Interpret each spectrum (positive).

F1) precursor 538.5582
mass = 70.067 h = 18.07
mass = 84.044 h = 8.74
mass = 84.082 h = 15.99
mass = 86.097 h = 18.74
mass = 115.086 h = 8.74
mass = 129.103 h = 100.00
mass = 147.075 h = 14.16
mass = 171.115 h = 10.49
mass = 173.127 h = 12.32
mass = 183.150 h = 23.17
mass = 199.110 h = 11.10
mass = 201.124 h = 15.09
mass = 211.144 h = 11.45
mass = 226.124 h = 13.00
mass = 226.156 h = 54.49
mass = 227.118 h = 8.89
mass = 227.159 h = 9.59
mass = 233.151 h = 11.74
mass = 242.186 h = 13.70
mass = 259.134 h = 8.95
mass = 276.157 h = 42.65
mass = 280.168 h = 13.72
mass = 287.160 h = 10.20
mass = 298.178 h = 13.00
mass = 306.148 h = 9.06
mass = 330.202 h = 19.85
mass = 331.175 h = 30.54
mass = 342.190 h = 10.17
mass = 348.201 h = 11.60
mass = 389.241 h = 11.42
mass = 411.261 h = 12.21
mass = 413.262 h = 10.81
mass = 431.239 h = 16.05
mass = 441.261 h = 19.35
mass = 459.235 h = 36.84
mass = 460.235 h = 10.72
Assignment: By mass alone: 147.075 C5H11N2O3+, 129.103 C6H13N2O+, 115.086 C5H11N2O+, 86.097 C5H12N+, 84.044 C4H6NO+. RT 233 s.

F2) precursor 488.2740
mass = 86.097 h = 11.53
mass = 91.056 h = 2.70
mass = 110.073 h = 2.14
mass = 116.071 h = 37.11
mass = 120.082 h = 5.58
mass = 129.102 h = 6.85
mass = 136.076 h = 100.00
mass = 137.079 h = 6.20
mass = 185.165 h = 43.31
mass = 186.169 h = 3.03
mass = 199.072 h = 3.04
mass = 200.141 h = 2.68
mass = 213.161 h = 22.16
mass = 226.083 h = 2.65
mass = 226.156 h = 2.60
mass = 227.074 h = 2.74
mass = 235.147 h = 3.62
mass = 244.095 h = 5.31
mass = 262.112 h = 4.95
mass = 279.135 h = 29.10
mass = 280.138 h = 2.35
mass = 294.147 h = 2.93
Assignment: By mass alone: 136.076 C8H10NO+, 129.102 C6H13N2O+, 116.071 C5H10NO2+. RT 219 s.

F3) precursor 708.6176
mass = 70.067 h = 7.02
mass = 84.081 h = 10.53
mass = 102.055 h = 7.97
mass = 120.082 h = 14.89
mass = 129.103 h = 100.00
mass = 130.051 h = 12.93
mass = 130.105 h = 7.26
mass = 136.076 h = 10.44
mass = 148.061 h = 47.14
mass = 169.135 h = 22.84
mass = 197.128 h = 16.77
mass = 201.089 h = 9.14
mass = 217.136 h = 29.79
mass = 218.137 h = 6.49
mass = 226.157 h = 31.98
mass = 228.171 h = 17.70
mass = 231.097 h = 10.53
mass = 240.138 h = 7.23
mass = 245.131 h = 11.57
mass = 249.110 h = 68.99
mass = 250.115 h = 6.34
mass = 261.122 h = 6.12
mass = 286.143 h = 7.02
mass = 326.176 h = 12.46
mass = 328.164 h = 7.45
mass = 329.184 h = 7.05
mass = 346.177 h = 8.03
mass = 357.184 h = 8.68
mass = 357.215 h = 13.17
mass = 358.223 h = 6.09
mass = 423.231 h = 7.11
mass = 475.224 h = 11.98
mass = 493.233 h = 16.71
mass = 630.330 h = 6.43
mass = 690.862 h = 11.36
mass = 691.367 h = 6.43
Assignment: By mass alone: 102.055 C4H8NO2+, 84.081 C5H10N+. RT 229 s.

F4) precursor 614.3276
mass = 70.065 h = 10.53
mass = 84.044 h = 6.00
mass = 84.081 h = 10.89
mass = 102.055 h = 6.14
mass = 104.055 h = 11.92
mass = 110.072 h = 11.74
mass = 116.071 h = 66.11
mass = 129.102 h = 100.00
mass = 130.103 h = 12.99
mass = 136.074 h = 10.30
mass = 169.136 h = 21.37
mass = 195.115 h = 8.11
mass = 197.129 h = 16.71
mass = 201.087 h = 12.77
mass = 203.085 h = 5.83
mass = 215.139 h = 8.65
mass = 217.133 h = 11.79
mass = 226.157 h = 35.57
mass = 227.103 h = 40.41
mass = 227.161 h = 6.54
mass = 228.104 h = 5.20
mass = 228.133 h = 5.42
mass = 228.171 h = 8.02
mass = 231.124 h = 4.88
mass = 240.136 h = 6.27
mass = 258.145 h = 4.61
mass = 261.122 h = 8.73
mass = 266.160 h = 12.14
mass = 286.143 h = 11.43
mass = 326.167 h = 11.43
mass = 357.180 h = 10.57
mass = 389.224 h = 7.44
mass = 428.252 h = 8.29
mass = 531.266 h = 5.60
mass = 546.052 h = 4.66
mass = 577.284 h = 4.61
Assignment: By mass alone: 129.102 C6H13N2O+, 116.071 C5H10NO2+, 102.055 C4H8NO2+, 84.081 C5H10N+, 84.044 C4H6NO+, 70.065 C4H8N+. RT 216 s.

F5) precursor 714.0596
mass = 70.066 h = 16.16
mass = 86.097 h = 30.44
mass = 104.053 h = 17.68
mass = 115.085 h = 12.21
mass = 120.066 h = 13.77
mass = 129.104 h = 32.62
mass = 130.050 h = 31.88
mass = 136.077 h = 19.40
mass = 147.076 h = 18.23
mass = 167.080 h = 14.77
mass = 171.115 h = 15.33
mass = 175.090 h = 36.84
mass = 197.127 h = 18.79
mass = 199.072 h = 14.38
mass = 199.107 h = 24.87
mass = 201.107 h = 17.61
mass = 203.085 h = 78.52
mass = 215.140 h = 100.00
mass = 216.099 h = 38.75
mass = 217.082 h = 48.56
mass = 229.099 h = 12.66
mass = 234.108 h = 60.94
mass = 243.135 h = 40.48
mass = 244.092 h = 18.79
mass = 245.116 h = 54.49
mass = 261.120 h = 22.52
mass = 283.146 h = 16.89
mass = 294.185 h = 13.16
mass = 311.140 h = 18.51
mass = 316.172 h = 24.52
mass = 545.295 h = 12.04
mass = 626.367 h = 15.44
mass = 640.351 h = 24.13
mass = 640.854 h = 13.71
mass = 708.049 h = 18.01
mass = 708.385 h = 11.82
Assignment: By mass alone: 147.076 C5H11N2O3+, 130.050 C5H8NO3+, 70.066 C4H8N+. RT 223 s.

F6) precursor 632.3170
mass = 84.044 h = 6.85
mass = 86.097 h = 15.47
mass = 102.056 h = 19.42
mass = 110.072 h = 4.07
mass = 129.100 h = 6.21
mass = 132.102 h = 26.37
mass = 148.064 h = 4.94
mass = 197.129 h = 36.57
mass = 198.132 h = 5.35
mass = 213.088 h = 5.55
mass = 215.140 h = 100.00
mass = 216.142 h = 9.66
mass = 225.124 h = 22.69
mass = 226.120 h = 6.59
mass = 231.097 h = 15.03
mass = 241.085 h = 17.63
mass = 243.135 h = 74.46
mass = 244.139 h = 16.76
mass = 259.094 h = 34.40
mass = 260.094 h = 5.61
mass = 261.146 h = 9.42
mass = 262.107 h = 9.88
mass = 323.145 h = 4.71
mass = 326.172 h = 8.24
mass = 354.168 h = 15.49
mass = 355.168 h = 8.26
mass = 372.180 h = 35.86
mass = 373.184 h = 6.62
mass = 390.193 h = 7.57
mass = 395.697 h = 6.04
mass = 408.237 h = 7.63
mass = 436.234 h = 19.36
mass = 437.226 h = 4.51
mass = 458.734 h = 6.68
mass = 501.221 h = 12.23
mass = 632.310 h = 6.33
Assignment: C27H46N5O12+; most likely C27H45N5O12 as [M+H]+. No structure assigned. RT 217 s.

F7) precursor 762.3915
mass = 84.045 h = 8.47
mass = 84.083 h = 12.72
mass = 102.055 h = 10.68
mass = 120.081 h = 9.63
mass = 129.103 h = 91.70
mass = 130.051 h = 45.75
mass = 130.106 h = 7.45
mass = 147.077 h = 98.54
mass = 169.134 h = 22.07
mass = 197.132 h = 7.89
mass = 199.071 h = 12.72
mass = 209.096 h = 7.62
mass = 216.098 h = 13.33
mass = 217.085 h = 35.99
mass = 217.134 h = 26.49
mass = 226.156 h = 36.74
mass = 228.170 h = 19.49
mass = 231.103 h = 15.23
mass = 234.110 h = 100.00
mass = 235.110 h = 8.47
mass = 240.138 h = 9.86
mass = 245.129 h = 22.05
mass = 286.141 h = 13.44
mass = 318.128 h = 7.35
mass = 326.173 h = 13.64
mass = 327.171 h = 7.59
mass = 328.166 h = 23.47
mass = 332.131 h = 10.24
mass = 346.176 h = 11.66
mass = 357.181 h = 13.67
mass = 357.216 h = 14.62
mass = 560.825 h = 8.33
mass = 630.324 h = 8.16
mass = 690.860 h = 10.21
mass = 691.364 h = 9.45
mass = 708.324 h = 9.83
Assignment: By mass alone: 120.081 C8H10N+, 102.055 C4H8NO2+, 84.045 C4H6NO+. RT 228 s.

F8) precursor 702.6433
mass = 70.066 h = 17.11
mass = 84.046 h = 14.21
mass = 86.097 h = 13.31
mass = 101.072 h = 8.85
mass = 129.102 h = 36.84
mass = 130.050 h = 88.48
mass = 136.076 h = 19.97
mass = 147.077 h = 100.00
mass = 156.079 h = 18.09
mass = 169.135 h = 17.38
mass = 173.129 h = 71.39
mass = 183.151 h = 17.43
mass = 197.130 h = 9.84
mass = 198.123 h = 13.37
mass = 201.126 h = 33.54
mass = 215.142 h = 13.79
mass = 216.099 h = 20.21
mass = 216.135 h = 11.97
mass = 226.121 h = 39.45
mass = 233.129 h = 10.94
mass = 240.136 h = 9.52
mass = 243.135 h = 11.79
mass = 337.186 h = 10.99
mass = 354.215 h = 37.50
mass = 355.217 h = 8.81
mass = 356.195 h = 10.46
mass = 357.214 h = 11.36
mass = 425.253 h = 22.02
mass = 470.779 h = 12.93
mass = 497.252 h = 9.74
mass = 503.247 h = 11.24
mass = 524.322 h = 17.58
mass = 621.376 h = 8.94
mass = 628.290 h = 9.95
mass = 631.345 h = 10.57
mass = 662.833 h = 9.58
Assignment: By mass alone: 129.102 C6H13N2O+, 86.097 C5H12N+. RT 231 s.

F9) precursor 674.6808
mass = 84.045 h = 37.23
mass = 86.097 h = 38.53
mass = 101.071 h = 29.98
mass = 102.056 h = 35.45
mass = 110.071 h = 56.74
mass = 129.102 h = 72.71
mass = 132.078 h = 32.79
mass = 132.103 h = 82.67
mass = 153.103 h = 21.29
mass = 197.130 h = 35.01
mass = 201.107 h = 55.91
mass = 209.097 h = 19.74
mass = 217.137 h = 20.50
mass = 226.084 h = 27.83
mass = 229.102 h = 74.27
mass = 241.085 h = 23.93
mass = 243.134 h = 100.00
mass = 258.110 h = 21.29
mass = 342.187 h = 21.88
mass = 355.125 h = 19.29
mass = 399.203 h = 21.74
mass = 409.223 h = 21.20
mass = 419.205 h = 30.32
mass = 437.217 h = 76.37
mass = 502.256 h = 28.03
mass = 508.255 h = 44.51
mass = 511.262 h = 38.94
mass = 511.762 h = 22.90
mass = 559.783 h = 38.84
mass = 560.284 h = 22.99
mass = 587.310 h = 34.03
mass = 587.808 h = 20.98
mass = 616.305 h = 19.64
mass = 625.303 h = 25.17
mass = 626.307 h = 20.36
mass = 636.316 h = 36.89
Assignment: By mass alone: 129.102 C6H13N2O+, 101.071 C4H9N2O+, 86.097 C5H12N+. RT 225 s.

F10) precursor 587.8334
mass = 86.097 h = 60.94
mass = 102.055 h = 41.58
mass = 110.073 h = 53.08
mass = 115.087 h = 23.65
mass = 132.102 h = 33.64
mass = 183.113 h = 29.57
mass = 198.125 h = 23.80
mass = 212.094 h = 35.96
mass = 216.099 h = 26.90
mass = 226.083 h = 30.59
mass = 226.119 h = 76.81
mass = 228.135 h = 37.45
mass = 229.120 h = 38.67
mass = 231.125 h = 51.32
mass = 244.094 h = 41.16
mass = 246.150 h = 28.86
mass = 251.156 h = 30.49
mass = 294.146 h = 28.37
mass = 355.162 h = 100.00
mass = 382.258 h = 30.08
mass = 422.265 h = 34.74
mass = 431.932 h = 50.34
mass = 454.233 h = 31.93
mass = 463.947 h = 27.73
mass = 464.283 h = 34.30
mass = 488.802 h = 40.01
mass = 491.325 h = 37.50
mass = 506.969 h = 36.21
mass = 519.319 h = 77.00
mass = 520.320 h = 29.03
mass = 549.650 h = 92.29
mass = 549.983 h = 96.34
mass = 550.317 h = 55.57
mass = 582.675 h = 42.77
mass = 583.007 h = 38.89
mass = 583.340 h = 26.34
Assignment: By mass alone: 132.102 C6H14NO2+, 115.087 C5H11N2O+, 102.055 C4H8NO2+, 86.097 C5H12N+. RT 216 s.

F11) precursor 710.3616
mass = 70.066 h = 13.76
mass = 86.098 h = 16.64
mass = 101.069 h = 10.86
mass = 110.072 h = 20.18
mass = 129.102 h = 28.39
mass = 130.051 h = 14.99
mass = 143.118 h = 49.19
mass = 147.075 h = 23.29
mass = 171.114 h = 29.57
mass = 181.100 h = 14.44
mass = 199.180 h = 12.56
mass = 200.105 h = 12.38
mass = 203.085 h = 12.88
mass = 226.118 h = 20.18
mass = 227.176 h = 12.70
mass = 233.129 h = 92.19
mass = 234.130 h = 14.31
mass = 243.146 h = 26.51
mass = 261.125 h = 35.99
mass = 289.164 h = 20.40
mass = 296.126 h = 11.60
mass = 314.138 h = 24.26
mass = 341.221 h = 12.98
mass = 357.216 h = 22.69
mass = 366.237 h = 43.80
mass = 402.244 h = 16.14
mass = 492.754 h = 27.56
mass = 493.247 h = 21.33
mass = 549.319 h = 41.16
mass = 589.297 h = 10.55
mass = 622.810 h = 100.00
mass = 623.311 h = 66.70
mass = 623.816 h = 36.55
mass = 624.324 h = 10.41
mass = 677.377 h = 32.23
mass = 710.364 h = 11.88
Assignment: By mass alone: 143.118 C7H15N2O+, 129.102 C6H13N2O+, 70.066 C4H8N+. RT 220 s.

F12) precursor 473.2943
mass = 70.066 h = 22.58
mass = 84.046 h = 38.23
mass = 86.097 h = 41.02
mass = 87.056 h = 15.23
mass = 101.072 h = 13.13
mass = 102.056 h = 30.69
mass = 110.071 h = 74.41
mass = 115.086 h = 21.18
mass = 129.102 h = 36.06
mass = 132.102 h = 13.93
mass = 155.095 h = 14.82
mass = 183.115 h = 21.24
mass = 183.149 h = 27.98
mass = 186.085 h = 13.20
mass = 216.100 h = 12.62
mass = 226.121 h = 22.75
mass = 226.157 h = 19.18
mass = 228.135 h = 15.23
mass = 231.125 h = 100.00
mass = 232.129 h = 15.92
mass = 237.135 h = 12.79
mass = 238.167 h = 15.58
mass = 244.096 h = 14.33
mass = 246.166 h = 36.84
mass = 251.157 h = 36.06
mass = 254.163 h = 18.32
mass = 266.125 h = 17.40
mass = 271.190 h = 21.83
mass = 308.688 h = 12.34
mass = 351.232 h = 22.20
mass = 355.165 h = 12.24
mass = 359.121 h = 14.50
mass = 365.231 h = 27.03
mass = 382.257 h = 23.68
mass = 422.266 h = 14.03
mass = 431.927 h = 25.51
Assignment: By mass alone: 132.102 C6H14NO2+, 129.102 C6H13N2O+, 115.086 C5H11N2O+, 110.071 C5H8N3+, 87.056 C3H7N2O+. RT 224 s.

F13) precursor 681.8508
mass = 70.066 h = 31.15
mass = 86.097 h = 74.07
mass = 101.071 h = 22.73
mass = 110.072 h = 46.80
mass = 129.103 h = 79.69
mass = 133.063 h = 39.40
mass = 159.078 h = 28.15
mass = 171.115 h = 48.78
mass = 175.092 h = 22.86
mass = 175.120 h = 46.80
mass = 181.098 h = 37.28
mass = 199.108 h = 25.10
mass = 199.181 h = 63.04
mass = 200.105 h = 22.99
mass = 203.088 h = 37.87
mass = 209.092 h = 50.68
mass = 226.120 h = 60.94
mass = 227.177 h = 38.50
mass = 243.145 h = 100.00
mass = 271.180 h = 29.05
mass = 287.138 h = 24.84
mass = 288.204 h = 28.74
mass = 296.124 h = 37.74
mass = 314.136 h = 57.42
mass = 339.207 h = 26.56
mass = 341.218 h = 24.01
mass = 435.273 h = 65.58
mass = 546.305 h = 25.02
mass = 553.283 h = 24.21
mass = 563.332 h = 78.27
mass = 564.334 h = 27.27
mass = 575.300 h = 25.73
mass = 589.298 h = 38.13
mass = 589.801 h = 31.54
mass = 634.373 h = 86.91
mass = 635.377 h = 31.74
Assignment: By mass alone: 101.071 C4H9N2O+, 86.097 C5H12N+. RT 222 s.

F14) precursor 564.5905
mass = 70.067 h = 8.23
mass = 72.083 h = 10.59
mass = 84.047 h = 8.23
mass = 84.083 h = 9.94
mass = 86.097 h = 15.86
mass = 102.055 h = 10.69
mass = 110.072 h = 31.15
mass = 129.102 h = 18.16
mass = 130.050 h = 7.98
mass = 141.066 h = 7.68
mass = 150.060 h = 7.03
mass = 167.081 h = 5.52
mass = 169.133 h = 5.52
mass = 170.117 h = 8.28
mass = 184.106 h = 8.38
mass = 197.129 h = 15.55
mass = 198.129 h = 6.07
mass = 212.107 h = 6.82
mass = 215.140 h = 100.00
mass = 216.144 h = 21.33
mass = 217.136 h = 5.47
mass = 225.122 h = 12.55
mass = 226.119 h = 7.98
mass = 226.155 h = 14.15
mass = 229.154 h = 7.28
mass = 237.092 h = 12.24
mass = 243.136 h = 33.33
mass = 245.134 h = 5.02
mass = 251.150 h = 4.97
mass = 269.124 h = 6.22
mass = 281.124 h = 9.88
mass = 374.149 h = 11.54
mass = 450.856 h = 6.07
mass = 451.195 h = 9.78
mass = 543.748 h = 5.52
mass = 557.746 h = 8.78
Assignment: By mass alone: 169.133 C9H17N2O+, 167.081 C8H11N2O2+, 141.066 C6H9N2O2+, 130.050 C5H8NO3+, 129.102 C6H13N2O+, 102.055 C4H8NO2+. RT 225 s.

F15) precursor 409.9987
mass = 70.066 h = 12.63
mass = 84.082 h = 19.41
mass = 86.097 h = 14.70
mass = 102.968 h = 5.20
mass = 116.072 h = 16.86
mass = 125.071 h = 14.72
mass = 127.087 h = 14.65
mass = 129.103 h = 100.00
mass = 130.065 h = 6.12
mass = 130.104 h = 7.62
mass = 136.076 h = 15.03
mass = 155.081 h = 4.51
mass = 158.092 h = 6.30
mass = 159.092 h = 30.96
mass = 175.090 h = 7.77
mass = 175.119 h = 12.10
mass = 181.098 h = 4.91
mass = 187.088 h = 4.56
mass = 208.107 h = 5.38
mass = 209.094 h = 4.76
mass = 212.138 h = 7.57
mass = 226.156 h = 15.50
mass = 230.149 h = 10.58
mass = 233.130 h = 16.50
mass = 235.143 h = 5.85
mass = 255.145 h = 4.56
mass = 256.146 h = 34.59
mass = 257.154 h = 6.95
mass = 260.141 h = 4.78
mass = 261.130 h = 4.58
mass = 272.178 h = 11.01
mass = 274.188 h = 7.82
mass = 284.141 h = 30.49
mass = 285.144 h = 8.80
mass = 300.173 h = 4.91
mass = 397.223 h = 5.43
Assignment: By mass alone: 136.076 C8H10NO+, 130.065 C9H8N+, 127.087 C6H11N2O+, 125.071 C6H9N2O+, 86.097 C5H12N+. RT 225 s.

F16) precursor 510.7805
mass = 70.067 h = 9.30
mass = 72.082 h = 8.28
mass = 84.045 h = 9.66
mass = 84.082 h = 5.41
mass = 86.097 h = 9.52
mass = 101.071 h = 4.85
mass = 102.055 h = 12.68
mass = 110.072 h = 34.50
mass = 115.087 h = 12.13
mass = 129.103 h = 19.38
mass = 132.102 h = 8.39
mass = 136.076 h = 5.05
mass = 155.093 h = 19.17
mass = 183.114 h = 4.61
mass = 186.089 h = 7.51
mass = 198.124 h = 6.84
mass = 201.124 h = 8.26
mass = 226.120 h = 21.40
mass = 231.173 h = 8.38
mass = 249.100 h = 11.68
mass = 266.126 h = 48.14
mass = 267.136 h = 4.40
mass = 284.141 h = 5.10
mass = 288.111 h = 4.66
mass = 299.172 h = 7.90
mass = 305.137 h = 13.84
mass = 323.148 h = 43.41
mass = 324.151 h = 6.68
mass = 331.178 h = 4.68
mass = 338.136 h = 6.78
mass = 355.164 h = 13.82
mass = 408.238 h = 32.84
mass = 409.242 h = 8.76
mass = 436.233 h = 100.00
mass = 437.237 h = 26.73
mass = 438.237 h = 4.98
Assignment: By mass alone: 132.102 C6H14NO2+, 115.087 C5H11N2O+, 102.055 C4H8NO2+, 86.097 C5H12N+. RT 224 s.

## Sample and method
Source given for the study: food metagenome
MS platform: maXis
Extract: ethanol-water
Method: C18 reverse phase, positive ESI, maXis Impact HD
Material: food
Data set: GFOP - Food - Plate1-26;28
Tags: Food, Global FoodOmics, GFOP, Beverage
